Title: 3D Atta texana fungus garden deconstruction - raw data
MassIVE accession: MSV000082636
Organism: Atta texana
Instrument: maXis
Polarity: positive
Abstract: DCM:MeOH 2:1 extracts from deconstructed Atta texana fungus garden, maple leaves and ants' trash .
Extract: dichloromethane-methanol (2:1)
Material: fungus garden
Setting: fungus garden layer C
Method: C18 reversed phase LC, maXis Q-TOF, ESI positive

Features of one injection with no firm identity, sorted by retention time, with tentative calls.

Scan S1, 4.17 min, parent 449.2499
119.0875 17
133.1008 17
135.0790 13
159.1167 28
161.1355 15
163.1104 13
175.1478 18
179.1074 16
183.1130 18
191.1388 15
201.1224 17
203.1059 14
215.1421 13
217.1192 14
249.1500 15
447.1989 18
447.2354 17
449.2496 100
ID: Ion formula probably C23H38NaO7+. This scan alone may not settle the call. (p = 0.76).
Fragment ions: 159.1167: C12H15+ | 175.1478: C13H19+ | 179.1074: C11H15O2+ | 203.1059: C13H15O2+ | 215.1421: C15H19O+ | 217.1192: C12H18NaO2+ | 449.2496: C23H38NaO7+ (precursor)

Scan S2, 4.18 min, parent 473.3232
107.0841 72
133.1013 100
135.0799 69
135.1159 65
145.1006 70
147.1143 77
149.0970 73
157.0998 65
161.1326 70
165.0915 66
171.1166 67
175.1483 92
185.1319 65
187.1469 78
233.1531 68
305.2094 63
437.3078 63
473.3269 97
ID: Ion formula probably C29H45O5+. This scan alone may not settle the call. (p = 0.81).
Fragment ions: 135.0799: C9H11O+ | 135.1159: C10H15+ | 161.1326: C12H17+ | 165.0915: C10H13O2+ | 171.1166: C13H15+ | 175.1483: C13H19+ | 185.1319: C14H17+ | 233.1531: C15H21O2+ | 305.2094: C19H29O3+ | 473.3269: C29H45O5+ (precursor)

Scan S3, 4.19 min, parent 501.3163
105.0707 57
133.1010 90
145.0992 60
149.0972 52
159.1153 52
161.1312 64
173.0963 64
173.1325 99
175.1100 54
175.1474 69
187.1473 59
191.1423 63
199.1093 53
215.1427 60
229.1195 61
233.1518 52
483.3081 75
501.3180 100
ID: Ion formula probably C28H46NaO6+. This scan alone may not settle the call. (p = 0.71).
Fragment ions: 105.0707: C8H9+ | 173.0963: C12H13O+ | 173.1325: C13H17+ | 175.1100: C10H16NaO+ | 175.1474: C13H19+ | 187.1473: C14H19+ | 191.1423: C13H19O+ | 199.1093: C12H16NaO+ | 215.1427: C15H19O+ | 229.1195: C13H18NaO2+ | 233.1518: C13H22NaO2+ | 483.3081: C28H44NaO5+ (H2O lost) | 501.3180: C28H46NaO6+ (precursor)

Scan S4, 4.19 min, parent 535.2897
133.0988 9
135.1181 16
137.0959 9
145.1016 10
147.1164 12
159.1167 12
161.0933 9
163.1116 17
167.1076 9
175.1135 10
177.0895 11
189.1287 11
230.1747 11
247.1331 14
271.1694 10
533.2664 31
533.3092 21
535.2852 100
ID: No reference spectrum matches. No confident formula. Fragments with one fitting formula: 163.1116 C11H15O+, 159.1167 C12H15+, 147.1164 C11H15+, 137.0959 C9H13O+.

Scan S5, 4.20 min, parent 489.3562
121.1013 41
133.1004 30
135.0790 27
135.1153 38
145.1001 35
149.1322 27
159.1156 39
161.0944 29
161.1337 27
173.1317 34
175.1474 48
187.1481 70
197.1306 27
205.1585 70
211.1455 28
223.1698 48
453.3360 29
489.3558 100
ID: Ion formula probably C30H49O5+. (p = 0.87).
Chance of each structure for C30H48O5 [M+H]+: euscaphic acid, CC1CCC2(C(=O)O)CCC3(C)C(=CCC4C5(C)CC(O)C(O)C(C)(C)C5CCC43C)C2C1(C)O, p=19% | something else, p=81%
Fragment ions: 149.1322: C11H17+ | 173.1317: C13H17+ | 175.1474: C13H19+ | 187.1481: C14H19+ | 205.1585: C14H21O+ | 223.1698: C14H23O2+ | 453.3360: C30H45O3+ (2 H2O lost) | 489.3558: C30H49O5+ (precursor)

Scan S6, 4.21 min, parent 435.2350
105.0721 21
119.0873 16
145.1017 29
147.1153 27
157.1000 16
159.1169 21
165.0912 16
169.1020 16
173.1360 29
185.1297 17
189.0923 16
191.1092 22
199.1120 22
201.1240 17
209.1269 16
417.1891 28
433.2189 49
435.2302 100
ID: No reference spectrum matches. No confident formula. Fragments with one fitting formula: 159.1169 C12H15+.

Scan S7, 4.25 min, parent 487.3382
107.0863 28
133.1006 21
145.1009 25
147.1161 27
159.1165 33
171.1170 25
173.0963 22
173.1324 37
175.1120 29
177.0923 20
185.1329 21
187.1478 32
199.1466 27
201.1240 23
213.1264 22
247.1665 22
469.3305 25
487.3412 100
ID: [M+H]+ of C30H46O5; best candidate, uncertain: 11-Anhydro-16-oxoalisol A, CC(CC(O)C(O)C(C)(C)O)C1=C2C=CC3C4(C)CCC(=O)C(C)(C)C4CCC3(C)C2(C)CC1=O. This scan alone may not settle the call. (p = 0.56).
Chance of each structure for C30H46O5 [M+H]+: 11-Anhydro-16-oxoalisol A, CC(CC(O)C(O)C(C)(C)O)C1=C2C=CC3C4(C)CCC(=O)C(C)(C)C4CCC3(C)C2(C)CC1=O, p=56% | something else, p=44%
Fragment ions: 107.0863: C8H11+ | 147.1161: C11H15+ | 159.1165: C12H15+ | 171.1170: C13H15+ | 173.0963: C12H13O+ | 173.1324: C13H17+ | 175.1120: C12H15O+ | 185.1329: C14H17+ | 187.1478: C14H19+ | 213.1264: C15H17O+ | 469.3305: C30H45O4+ (H2O lost) | 487.3412: C30H47O5+ (precursor)

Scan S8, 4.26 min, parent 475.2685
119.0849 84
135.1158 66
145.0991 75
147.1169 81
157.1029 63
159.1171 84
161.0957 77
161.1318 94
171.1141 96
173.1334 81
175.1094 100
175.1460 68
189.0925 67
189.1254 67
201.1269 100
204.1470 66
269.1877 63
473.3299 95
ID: Ion formula probably C27H39O7+.

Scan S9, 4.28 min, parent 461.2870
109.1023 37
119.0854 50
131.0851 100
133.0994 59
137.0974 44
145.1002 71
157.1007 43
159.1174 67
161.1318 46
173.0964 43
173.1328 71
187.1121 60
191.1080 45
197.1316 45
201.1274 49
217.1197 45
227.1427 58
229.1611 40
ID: Ion formula probably C25H42NaO6+. This scan alone may not settle the call. (p = 0.77).
Fragment ions: 119.0854: C9H11+ | 131.0851: C10H11+ | 157.1007: C12H13+ | 159.1174: C12H15+ | 161.1318: C12H17+ | 173.0964: C12H13O+ | 173.1328: C13H17+ | 187.1121: C13H15O+ | 197.1316: C15H17+ | 201.1274: C14H17O+ | 217.1197: C12H18NaO2+ | 227.1427: C16H19O+

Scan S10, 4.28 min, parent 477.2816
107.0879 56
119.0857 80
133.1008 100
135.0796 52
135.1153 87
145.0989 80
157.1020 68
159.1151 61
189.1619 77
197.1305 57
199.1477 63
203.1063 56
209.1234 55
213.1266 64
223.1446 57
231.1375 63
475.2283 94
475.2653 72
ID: Ion formula probably C25H42NaO7+. (p = 0.72).
Fragment ions: 119.0857: C9H11+ | 135.0796: C9H11O+ | 157.1020: C12H13+ | 199.1477: C15H19+ | 203.1063: C13H15O2+ | 213.1266: C15H17O+ | 231.1375: C15H19O2+

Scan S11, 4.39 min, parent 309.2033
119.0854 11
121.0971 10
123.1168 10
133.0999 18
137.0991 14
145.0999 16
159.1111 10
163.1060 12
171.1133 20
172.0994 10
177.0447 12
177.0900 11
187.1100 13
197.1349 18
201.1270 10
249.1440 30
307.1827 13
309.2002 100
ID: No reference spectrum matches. No confident formula. Fragments with one fitting formula: 123.1168 C9H15+.

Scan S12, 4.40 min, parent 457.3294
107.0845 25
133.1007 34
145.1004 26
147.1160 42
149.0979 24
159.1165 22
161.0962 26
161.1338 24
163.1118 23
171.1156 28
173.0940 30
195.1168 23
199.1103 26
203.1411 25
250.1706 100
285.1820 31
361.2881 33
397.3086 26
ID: Ion formula probably C29H45O4+. (p = 0.69).
Fragment ions: 107.0845: C8H11+ | 147.1160: C11H15+ | 159.1165: C12H15+ | 161.0962: C11H13O+ | 163.1118: C11H15O+ | 195.1168: C15H15+ | 250.1706: C19H22+• | 361.2881: C27H37+ (C2H8O4 lost) | 397.3086: C27H41O2+ (C2H4O2 lost)

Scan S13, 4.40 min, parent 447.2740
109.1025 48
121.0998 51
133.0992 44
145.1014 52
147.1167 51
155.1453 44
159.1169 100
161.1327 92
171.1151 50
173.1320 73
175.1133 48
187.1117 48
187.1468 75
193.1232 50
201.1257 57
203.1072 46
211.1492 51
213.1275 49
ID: Ion formula probably C26H39O6+.

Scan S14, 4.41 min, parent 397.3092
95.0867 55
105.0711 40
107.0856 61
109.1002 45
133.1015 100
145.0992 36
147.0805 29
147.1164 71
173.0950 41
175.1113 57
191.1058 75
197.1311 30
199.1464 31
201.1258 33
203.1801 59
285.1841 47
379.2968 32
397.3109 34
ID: The ion is C27H41O2+. This scan alone may not settle the call. (p = 0.95).
Fragment ions: 107.0856: C8H11+ | 109.1002: C8H13+ | 147.0805: C10H11O+ | 147.1164: C11H15+ | 173.0950: C12H13O+ | 175.1113: C12H15O+ | 191.1058: C12H15O2+ | 203.1801: C15H23+ | 285.1841: C19H25O2+ | 397.3109: C27H41O2+ (precursor)

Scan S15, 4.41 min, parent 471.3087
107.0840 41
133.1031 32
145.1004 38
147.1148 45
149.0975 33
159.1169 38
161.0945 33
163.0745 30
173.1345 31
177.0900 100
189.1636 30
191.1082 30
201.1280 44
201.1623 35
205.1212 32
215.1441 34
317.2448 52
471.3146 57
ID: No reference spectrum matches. No confident formula. Fragments with one fitting formula: 159.1169 C12H15+.
